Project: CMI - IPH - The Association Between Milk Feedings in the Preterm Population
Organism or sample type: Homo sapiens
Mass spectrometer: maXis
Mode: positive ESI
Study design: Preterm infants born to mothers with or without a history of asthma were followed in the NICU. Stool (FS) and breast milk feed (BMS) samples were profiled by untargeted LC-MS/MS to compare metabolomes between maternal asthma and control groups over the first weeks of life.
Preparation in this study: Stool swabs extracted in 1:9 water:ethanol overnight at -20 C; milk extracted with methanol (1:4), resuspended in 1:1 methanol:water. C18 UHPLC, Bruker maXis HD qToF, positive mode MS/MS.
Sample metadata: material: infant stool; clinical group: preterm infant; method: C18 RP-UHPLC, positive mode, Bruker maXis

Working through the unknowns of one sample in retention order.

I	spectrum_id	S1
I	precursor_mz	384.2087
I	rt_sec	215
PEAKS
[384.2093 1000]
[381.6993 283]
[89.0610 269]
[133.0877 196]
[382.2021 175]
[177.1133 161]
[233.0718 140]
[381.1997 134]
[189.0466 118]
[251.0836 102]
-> By mass alone: 89.0610 C4H9O2+. No confident formula. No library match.

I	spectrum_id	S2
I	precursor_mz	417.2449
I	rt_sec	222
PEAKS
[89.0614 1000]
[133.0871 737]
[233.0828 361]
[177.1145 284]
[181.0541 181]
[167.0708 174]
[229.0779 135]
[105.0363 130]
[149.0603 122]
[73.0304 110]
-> Tentative composition C17H33N6O6+. The call may need more than this one scan. Some main peaks are unassigned, so the spectrum may be mixed.

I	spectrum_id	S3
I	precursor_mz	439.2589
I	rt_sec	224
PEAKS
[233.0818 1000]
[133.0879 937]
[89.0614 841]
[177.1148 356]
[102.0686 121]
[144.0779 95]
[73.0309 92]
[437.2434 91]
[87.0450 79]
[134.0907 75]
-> By mass alone: 87.0450 C4H7O2+. No confident formula. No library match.
